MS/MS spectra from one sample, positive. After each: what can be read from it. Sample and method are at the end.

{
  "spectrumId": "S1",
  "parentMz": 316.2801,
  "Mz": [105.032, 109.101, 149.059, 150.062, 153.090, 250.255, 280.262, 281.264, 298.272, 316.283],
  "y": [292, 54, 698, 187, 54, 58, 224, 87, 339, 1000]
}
Best ion formula, uncertain: C18H38NO3+. Elutes at 297 s.

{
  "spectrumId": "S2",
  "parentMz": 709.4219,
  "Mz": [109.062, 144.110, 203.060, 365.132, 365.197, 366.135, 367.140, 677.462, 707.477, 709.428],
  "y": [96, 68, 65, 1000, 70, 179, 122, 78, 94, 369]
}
Best ion formula, uncertain: C37H66KO10+. This ion alone may not settle the call. Elutes at 496 s.

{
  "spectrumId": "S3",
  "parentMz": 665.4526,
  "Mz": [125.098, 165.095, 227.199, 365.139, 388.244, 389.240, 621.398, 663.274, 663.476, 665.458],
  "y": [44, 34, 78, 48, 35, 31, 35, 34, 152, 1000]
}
The ion is C36H66NaO9+. This ion alone may not settle the call. Elutes at 500 s.

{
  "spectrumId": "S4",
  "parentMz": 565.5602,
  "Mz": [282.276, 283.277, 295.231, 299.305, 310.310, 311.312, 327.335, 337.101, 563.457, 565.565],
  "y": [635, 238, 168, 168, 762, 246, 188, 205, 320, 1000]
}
The ion is C36H73N2O2+. A better scan would help confirm this. Elutes at 585 s.

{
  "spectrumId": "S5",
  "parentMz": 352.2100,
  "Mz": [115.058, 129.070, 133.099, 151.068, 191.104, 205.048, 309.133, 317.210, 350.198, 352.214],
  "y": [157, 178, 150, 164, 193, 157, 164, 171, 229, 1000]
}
Best ion formula, uncertain: C17H31NNaO5+. This ion alone may not settle the call. Elutes at 227 s.

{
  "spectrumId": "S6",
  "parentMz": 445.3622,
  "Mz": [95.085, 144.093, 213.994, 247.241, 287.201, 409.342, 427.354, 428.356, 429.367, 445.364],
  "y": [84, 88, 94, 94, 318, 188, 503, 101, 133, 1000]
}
Best ion formula, uncertain: C29H49O3+. A better scan would help confirm this. Elutes at 479 s.
Annotated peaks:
445.364: C29H49O3+ precursor
427.354: C29H47O2+
409.342: C29H45O+
287.201: C19H27O2+
247.241: C18H31+
95.085: C7H11+

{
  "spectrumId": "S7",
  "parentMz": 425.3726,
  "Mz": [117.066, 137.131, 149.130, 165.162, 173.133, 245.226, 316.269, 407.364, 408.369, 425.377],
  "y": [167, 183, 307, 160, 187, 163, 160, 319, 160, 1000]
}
The ion is C30H49O+. A better scan would help confirm this. Elutes at 473 s.
Annotated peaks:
425.377: C30H49O+ precursor
407.364: C30H47+
245.226: C18H29+
173.133: C13H17+
165.162: C12H21+
149.130: C11H17+
137.131: C10H17+
Ranked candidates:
Protopanaxadiol, CC(C)=CCCC(C)(O)C1CCC2(C)C1C(O)CC1C3(C)CCC(O)C(C)(C)C3CCC12C as [M+H-2H2O]+ (0.04)
CC(C)=CCCC(C)C1CCC2(C)C3=CC=C4C(C)(C)C(O)CCC4(C)C3CCC12C as [M+H]+ (0.03)
CC(C)=CCCC(C)C1CCC2(C)C3CCC4C(=CCC(O)C4(C)C)CC3=CCC12C as [M+H]+ (0.03)
not listed (0.90)

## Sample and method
Organism: Homo sapiens
MS platform: maXis
Material: skin swab
Dataset: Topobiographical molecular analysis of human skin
